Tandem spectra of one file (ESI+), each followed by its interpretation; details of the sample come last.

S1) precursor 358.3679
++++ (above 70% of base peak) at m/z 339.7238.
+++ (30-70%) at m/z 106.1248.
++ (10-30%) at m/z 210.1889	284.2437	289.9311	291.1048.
Best ion formula, uncertain: C22H48NO2+. Much of the strong signal is not assigned to this ion. Retention time: 1775 s.

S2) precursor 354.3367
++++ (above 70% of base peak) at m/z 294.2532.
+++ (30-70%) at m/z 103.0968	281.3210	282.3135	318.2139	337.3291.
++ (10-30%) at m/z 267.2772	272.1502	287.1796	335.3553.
Best ion formula, uncertain: C22H44NO2+. Much of the strong signal is not assigned to this ion. Retention time: 1774 s.

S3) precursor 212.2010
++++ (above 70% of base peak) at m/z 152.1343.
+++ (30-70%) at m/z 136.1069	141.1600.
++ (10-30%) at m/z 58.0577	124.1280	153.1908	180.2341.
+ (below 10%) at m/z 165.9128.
Best ion formula, uncertain: C13H26NO+. A better scan would help confirm this. Much of the strong signal is not assigned to this ion. Retention time: 1798 s.

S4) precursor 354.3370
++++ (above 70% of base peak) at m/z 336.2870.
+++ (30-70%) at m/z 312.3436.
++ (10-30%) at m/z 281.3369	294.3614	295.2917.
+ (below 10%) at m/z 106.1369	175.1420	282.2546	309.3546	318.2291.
Best ion formula, uncertain: C22H44NO2+. Much of the strong signal is not assigned to this ion. Retention time: 1792 s.

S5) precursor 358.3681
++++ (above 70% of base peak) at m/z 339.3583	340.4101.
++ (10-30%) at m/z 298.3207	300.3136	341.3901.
Best ion formula, uncertain: C22H48NO2+. Much of the strong signal is not assigned to this ion. Retention time: 1767 s.

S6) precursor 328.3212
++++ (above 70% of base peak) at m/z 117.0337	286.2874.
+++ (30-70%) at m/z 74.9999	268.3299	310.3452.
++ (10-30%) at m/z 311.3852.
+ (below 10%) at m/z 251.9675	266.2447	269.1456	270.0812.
Best ion formula, uncertain: C20H42NO2+. A better scan would help confirm this. Retention time: 1805 s.

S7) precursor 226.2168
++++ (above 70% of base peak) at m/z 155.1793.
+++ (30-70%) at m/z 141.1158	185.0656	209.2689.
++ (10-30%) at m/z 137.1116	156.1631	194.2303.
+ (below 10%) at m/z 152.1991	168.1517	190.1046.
Best ion formula, uncertain: C14H28NO+. Confidence 0.79. Retention time: 1780 s.
Annotated peaks: 155.1793 C11H23+ (C3H5NO lost)

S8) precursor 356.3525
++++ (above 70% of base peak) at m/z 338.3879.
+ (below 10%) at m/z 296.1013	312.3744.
Composition C22H46NO2+; not identified further. Much of the strong signal is not assigned to this ion. Retention time: 1758 s.

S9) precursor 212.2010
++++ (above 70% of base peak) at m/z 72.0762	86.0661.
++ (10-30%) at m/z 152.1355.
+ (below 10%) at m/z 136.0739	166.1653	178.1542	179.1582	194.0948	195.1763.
Best ion formula, uncertain: C13H26NO+. Much of the strong signal is not assigned to this ion. Retention time: 1760 s.

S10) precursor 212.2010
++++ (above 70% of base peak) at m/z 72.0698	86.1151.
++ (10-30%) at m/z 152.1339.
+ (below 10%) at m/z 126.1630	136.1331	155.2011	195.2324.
Best ion formula, uncertain: C13H26NO+. A better scan would help confirm this. Much of the strong signal is not assigned to this ion. Retention time: 1779 s.

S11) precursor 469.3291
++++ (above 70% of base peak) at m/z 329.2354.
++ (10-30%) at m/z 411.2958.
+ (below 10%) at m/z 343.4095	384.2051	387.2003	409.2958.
Best ion formula, uncertain: C28H46NaO4+. A better scan would help confirm this. Much of the strong signal is not assigned to this ion. Retention time: 1813 s.

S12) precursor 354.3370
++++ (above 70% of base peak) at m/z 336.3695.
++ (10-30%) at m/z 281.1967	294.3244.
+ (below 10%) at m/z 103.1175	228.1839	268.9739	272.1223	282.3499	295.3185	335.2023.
Best ion formula, uncertain: C22H44NO2+. Much of the strong signal is not assigned to this ion. Retention time: 1813 s.

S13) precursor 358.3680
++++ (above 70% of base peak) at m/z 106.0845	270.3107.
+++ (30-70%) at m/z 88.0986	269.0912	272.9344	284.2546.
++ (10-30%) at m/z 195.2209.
Best ion formula, uncertain: C22H48NO2+. Retention time: 1758 s.

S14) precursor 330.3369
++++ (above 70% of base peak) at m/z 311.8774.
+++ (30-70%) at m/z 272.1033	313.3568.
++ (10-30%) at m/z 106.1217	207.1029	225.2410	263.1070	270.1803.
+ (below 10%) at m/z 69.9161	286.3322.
Best ion formula, uncertain: C20H44NO2+. Much of the strong signal is not assigned to this ion. Retention time: 1811 s.

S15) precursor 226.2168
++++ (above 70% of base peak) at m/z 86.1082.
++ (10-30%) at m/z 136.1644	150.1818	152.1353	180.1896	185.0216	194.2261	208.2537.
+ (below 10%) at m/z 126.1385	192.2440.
Best ion formula, uncertain: C14H28NO+. A better scan would help confirm this. Much of the strong signal is not assigned to this ion. Retention time: 1789 s.

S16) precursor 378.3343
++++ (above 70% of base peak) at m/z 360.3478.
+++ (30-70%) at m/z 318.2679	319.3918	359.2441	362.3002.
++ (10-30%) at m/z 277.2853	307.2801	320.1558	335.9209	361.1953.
Best ion formula, uncertain: C22H45NNaO2+. Another ion of the same compound would help confirm this. Much of the strong signal is not assigned to this ion. Retention time: 1780 s.

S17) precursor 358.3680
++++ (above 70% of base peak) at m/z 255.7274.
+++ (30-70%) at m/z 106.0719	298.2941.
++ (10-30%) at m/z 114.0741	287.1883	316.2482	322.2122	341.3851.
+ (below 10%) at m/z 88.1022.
Best ion formula, uncertain: C22H48NO2+. Retention time: 1784 s.

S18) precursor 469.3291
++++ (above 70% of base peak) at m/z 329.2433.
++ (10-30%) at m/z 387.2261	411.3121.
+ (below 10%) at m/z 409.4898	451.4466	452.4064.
Best ion formula, uncertain: C28H46NaO4+. A better scan would help confirm this. Retention time: 1804 s.

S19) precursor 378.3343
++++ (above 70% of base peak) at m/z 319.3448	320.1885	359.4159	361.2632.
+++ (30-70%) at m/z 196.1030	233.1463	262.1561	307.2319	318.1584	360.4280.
Composition C22H45NNaO2+; not identified further. Another ion of the same compound would help confirm this. Much of the strong signal is not assigned to this ion. Retention time: 1800 s.

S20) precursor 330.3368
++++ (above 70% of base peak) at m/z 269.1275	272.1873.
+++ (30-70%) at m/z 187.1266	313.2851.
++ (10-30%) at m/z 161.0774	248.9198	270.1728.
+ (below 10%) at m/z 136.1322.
Ion C20H44NO2+, likely [M+NH4]+ of C20H40O2; structure open. Much of the strong signal is not assigned to this ion. Retention time: 1784 s.

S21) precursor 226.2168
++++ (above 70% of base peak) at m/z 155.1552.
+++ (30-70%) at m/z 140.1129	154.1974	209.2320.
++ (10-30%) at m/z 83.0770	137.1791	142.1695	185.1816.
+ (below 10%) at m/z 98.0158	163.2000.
Best ion formula, uncertain: C14H28NO+. A better scan would help confirm this. Much of the strong signal is not assigned to this ion. Retention time: 1819 s.

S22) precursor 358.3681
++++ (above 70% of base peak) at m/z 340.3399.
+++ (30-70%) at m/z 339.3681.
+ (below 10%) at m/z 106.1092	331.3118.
Best ion formula, uncertain: C22H48NO2+. Retention time: 1820 s.

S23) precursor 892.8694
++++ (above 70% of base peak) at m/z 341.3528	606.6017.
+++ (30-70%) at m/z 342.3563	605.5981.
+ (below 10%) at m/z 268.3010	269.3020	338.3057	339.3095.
Best ion formula, uncertain: C57H114NO5+. A better scan would help confirm this. Retention time: 1794 s.

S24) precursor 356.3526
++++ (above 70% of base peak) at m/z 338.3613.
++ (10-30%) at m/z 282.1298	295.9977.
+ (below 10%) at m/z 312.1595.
Composition C22H46NO2+; not identified further. Much of the strong signal is not assigned to this ion. Retention time: 1811 s.

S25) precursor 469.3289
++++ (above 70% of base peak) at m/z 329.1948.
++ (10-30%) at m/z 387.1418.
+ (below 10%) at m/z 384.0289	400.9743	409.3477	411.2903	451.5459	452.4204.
Best ion formula, uncertain: C28H46NaO4+. A better scan would help confirm this. Much of the strong signal is not assigned to this ion. Retention time: 1795 s.

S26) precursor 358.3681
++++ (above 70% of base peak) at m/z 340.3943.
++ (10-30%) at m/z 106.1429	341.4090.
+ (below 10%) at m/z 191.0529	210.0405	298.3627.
Best ion formula, uncertain: C22H48NO2+. A better scan would help confirm this. Retention time: 1802 s.

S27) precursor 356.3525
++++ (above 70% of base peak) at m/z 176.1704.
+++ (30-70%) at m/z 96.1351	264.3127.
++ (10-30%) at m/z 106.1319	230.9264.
Composition C22H46NO2+; not identified further. Much of the strong signal is not assigned to this ion. Retention time: 1766 s.

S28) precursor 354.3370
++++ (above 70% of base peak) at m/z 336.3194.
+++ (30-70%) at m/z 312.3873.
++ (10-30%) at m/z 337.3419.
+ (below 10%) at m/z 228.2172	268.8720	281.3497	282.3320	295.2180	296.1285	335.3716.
Best ion formula, uncertain: C22H44NO2+. Much of the strong signal is not assigned to this ion. Retention time: 1782 s.

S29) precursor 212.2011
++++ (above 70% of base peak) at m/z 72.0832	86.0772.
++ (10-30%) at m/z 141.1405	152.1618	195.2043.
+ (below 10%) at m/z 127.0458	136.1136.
Composition C13H26NO+; not identified further. A better scan would help confirm this. Much of the strong signal is not assigned to this ion. Retention time: 1771 s.

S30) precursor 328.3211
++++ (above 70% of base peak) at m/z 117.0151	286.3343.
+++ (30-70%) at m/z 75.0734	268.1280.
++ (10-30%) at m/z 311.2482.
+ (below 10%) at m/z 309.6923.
Best ion formula, uncertain: C20H42NO2+. Much of the strong signal is not assigned to this ion. Retention time: 1787 s.

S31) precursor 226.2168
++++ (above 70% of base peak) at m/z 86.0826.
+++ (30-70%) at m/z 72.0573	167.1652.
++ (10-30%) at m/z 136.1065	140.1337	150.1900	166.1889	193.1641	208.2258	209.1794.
Best ion formula, uncertain: C14H28NO+. A better scan would help confirm this. Much of the strong signal is not assigned to this ion. Retention time: 1810 s.

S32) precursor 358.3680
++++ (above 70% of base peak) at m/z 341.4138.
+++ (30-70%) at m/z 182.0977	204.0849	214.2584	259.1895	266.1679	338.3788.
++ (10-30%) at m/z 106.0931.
Best ion formula, uncertain: C22H48NO2+. Retention time: 1811 s.

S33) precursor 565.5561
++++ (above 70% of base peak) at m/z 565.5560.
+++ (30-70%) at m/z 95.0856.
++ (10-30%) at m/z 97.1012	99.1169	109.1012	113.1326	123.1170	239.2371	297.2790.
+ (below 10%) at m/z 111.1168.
Ranked ion formulas (unconfirmed): C37H73O3+ 0.86. If right, neutral C37H72O3, [M+H]+. Assuming C37H73O3+: peaks explained: 297.2790 C19H37O2+, 239.2371 C16H31O+, 123.1170 C9H15+, 113.1326 C8H17+, 111.1168 C8H15+, 109.1012 C8H13+, 99.1169 C7H15+, 97.1012 C7H13+, 95.0856 C7H11+. Retention time: 1767 s.

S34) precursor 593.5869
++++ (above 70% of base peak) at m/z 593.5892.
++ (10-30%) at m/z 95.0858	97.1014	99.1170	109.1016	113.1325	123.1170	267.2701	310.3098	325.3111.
Best ion formula, uncertain: C39H77O3+. A better scan would help confirm this. Confidence 0.69. Retention time: 1799 s.
Annotated peaks: 95.0858 C7H11+; 97.1014 C7H13+; 99.1170 C7H15+; 109.1016 C8H13+; 113.1325 C8H17+; 123.1170 C9H15+; 325.3111 C21H41O2+; 593.5892 C39H77O3+ precursor

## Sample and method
Sample origin: Homo sapiens
Instrument: LTQ Orbitrap Velos
Study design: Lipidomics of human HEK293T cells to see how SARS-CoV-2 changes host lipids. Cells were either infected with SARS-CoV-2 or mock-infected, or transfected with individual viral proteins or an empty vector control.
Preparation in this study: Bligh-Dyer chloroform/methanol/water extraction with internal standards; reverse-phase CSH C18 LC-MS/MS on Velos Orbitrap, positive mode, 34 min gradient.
Strain: HEK293T
Material: cells
Treatment: viral protein ORF3a plasmid
Time: 48 h
Data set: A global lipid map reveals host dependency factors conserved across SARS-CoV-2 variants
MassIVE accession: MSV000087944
